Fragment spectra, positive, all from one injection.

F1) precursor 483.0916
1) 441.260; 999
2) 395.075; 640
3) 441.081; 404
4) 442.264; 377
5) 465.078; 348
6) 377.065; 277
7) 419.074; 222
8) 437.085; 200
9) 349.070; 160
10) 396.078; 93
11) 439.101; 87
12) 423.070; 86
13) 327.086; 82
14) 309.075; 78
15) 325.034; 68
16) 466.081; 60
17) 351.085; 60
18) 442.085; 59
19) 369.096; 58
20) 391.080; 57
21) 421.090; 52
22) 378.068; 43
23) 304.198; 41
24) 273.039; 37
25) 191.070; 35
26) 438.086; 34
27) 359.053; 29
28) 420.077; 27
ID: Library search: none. Formula: undetermined. Precursor loses C2H2O to 441.081, CH2O2 to 437.085. It comes off at 242 s.

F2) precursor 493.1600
1) 146.060; 999 C9H8NO+
2) 435.155; 496 C24H23N2O6+ loss of C2H2O2
3) 429.144; 367 C25H21N2O5+ loss of CH2O2 + H2O
4) 457.139; 296 C26H21N2O6+ loss of 2 H2O
5) 118.065; 274 C8H8N+
6) 447.155; 234 C25H23N2O6+ loss of CH2O2
7) 475.151; 219 C26H23N2O7+ loss of H2O
8) 136.076; 176 C8H10NO+
9) 174.055; 149 C10H8NO2+
10) 417.144; 148 C24H21N2O5+ loss of C2H4O3
11) 433.110; 146
12) 272.091; 128 C15H14NO4+
13) 147.091; 112 C9H11N2+
14) 430.140; 102
15) 401.149; 100 C24H21N2O4+ loss of C2H4O4
16) 466.128; 92
17) 463.150; 90 C25H23N2O7+ loss of CH2O
18) 350.101; 83 C20H16NO5+ loss of C6H9NO3
19) 479.099; 73
20) 322.107; 67 C19H16NO4+ loss of C7H9NO4
21) 106.065; 63 C7H8N+
22) 436.161; 61
23) 451.104; 60
24) 477.082; 57
25) 147.063; 55
26) 204.065; 52 C11H10NO3+
27) 434.112; 51
28) 151.039; 51 C8H7O3+
ID: C26H25N2O8+; most likely C26H24N2O8 as [M+H]+. No structure assigned. It comes off at 243 s.

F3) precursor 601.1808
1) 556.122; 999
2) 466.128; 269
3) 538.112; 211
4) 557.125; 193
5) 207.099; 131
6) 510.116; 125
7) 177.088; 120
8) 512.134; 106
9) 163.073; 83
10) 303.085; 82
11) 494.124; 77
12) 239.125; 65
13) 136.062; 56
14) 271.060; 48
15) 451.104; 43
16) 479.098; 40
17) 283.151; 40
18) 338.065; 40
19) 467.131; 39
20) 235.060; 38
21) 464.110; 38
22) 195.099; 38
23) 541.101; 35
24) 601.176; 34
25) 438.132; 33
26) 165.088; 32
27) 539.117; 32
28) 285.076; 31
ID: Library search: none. Formula: undetermined. Precursor loses C2H7N to 556.122. Low-mass fragments fit 136.062 C5H6N5+. It comes off at 245 s.

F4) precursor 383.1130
1) 383.112; 999 C21H19O7+ (precursor)
2) 123.080; 205 C8H11O+
3) 295.096; 146 C18H15O4+ loss of C3H4O3
4) 95.085; 123 C7H11+
5) 81.070; 93 C6H9+
6) 167.034; 64 C8H7O4+
7) 123.044; 63 C7H7O2+
8) 193.049; 51 C10H9O4+ loss of C11H10O3
9) 365.105; 48
10) 151.039; 47 C8H7O3+
11) 195.028; 46 C9H7O5+ loss of C12H12O2
12) 169.049; 46 C8H9O4+
13) 323.091; 43 C19H15O5+ loss of C2H4O2
14) 273.112; 42
15) 215.073; 31
16) 93.070; 30 C7H9+
17) 291.124; 30
18) 127.058; 30
19) 181.049; 29 C9H9O4+
20) 337.107; 27 C20H17O5+ loss of CH2O2
21) 366.098; 27
22) 105.070; 26 C8H9+
23) 107.085; 25 C8H11+
24) 341.102; 25 C19H17O6+ loss of C2H2O
25) 296.098; 23
26) 119.085; 22 C9H11+
27) 365.248; 21
28) 115.057; 21
ID: C21H19O7+; most likely C21H18O7 as [M+H]+. No structure assigned. It comes off at 246 s.

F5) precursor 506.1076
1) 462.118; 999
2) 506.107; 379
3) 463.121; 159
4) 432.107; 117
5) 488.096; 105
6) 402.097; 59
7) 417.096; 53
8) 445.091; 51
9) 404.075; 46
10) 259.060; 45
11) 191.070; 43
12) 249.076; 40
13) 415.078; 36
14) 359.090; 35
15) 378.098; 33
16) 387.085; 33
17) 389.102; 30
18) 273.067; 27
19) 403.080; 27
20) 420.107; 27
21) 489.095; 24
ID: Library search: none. Ranked ion formulas (unconfirmed): C26H20NO10+ (score 0.90, explains 79%). Assuming C26H20NO10+: assigned ions: 488.096 C26H18NO9+, 462.118 C25H20NO8+, 445.091 C25H17O8+, 432.107 C24H18NO7+, 417.096 C24H17O7+, 404.075 C22H14NO7+, 402.097 C23H16NO6+, 259.060 C14H11O5+, 249.076 C13H13O5+, 191.070 C11H11O3+. Precursor loses H2O to 488.096, CO2 to 462.118, C2H2O3 to 432.107. It comes off at 247 s.

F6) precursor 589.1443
1) 589.144; 999 C31H24ClF2N4O4+ (precursor)
2) 571.133; 798 C31H22ClF2N4O3+ loss of H2O
3) 217.049; 574
4) 322.070; 374 C15H15ClN2O4+•
5) 510.118; 344 C30H19ClF2N3O+ loss of CH5NO3
6) 528.128; 264 C30H21ClF2N3O2+ loss of CH3NO2
7) 311.077; 217 C15H11N4O4+
8) 525.129; 184 C30H20ClF2N4O+ loss of CH2O2 + H2O
9) 312.085; 166 C15H12N4O4+•
10) 526.114; 164 C30H19ClF2N3O2+ loss of CH5NO2
11) 310.070; 148 C14H15ClN2O4+•
12) 572.136; 140
13) 260.055; 134 C10H13ClN2O4+•
14) 482.124; 132
15) 267.170; 126
16) 207.099; 124 C13H13F2+
17) 261.062; 108
18) 365.076; 108
19) 295.165; 104
20) 177.088; 98
21) 136.062; 89
22) 553.123; 77 C31H20ClF2N4O2+ loss of 2 H2O
23) 163.073; 75
24) 547.135; 66
25) 282.075; 57 C16H12NO4+
26) 283.151; 56
27) 508.102; 55 C30H17ClF2N3O+ loss of CH7NO3
28) 294.076; 54 C17H12NO4+
ID: Best ion formula, uncertain: C31H24ClF2N4O4+. It comes off at 253 s.
Structure candidates for C31H23ClF2N4O4 [M+H]+, most likely first: Cn1c(=O)n(-c2cccc(-c3c(F)cc(C(N)=O)c4[nH]c5cc(C(C)(C)O)ccc5c34)c2Cl)c(=O)c2cccc(F)c21, p=0.06; Cc1ccc2c(=O)n(-c3cccc(-c4c(F)cc(C(N)=O)c5[nH]c6cc(C(C)(C)O)ccc6c45)c3Cl)c(=O)[nH]c2c1F, p=0.04; something else, p=0.90

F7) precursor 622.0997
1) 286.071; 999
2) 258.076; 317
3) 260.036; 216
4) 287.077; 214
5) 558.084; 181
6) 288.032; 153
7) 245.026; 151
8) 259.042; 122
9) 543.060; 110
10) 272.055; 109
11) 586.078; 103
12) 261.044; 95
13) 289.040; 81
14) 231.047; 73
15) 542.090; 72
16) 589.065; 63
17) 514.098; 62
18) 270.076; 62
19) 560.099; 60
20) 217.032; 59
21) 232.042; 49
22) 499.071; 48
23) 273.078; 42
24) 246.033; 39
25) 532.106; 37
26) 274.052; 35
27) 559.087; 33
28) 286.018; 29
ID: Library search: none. Ranked ion formulas (unconfirmed): C30H24NO12S+ (score 0.12, explains 94%). Precursor loses 2 H2O to 586.078, CH2O2 + H2O to 558.084. It comes off at 257 s.

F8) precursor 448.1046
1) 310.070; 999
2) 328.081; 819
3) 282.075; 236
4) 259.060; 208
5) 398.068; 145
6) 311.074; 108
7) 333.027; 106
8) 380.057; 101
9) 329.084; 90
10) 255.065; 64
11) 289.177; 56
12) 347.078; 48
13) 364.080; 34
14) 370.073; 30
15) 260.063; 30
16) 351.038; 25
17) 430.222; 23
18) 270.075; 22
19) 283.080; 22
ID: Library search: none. Ranked ion formulas (unconfirmed): C21H22NO8S+ (score 0.25, explains 84%). It comes off at 265 s.

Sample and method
Organism: Alternaria
Acquired on: Q Exactive
Sample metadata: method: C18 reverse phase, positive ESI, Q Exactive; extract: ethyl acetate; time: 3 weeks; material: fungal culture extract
Title: Chemical and Genetic Fungal Diversity
Tags: LCMS, ALTERNARIA
